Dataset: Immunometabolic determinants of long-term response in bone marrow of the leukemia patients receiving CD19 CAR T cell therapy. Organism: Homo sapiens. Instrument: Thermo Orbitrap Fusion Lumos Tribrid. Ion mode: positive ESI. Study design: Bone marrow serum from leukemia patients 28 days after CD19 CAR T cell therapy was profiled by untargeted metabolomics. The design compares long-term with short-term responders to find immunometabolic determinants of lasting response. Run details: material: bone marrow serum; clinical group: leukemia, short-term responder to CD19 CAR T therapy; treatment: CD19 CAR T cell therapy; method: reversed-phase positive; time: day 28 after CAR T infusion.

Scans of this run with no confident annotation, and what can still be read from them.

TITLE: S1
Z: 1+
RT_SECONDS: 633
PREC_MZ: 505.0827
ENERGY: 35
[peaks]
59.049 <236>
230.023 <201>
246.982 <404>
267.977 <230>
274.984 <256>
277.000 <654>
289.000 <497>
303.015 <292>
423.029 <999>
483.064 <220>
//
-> By mass alone: 59.049 C3H7O+. No formula scored well. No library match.

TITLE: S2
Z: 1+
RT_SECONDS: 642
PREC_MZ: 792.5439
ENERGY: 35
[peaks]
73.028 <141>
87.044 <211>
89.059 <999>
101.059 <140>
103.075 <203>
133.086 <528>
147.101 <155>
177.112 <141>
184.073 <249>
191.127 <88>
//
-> By mass alone: 147.101 C7H15O3+, 133.086 C6H13O3+, 103.075 C5H11O2+, 101.059 C5H9O2+, 89.059 C4H9O2+, 87.044 C4H7O2+, 73.028 C3H5O2+. Often a marker: 133.086 (polyethylene glycol unit), 89.059 (polyethylene glycol unit); isomers are possible. No formula scored well. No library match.

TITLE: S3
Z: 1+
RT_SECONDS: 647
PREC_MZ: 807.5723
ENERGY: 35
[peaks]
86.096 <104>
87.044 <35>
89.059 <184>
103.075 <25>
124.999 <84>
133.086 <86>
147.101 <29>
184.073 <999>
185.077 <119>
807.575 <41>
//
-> [M+H]+ of PC 38:6, C46H80NO8P. What was isolated is the M+1 isotope of that ion.
